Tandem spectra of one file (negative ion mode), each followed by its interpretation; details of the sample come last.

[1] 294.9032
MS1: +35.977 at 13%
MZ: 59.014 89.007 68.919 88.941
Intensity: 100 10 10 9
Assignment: Reads as salt cluster ion (C4H6O8ClK2-). This scan alone may not settle the call. Estimated probability 0.95. It comes off at 551 s. Collision energy 35.

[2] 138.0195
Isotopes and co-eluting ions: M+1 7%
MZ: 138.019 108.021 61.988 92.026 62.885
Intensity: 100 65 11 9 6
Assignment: Ion formula C6H4NO3-; adduct and structure open. It comes off at 549 s. Collision energy 35.

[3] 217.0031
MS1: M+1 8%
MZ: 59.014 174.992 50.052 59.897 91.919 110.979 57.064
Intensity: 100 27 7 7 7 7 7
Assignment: Losses from the precursor: C2H2O to 174.992. No confident formula. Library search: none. It comes off at 550 s. Collision energy 35.

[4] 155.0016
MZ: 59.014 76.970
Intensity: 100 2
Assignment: Ion formula probably C3H7O5S-. This spectrum alone may not be enough to confirm it. Estimated probability 0.78. It comes off at 550 s. Collision energy 35.
Candidates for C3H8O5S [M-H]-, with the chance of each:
LLQ, O=S(=O)(O)CC(O)CO, p=45%
2,2-dihydroxypropane-1-sulfonic acid, CC(O)(O)CS(=O)(=O)O, p=3%
not listed, p=52%

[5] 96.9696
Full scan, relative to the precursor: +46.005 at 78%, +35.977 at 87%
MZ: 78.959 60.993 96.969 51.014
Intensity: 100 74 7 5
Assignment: Losses from the precursor: H2O to 78.959, HCl to 60.993. Ion formula probably CH2ClO3-. This scan alone may not settle the call. Estimated probability 0.83. It comes off at 549 s. Collision energy 35.
Candidates, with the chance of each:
chloromethanetriol, OC(O)(O)Cl as [M-H]-, p=25%
Carbonic acid, O=C(O)O as [M+Cl]-, p=6%
not listed, p=69%

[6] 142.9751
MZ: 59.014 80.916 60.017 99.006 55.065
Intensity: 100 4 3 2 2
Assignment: Ion formula probably C2H4ClO5-. This ion alone may not settle the call. Estimated probability 0.63. The spectrum may be mixed. It comes off at 549 s. Collision energy 35.

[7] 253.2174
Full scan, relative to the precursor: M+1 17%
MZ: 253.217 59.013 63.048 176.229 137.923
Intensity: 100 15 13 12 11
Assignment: Ion formula probably C16H29O2-. It comes off at 550 s. Collision energy 35.

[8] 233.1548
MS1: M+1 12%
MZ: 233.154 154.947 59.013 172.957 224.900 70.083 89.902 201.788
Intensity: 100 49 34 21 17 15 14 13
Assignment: Ion formula probably C15H21O2-. This scan alone may not settle the call. It comes off at 550 s. Collision energy 35.

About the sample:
Organism: Vibrio cholerae
Instrument: Thermo Fusion Orbitrap
Material: bacterial cells
Strain: N16961 background
Method: hilic neg
Genotype: wild type
Run details: sample source: Bacterial origin
Title: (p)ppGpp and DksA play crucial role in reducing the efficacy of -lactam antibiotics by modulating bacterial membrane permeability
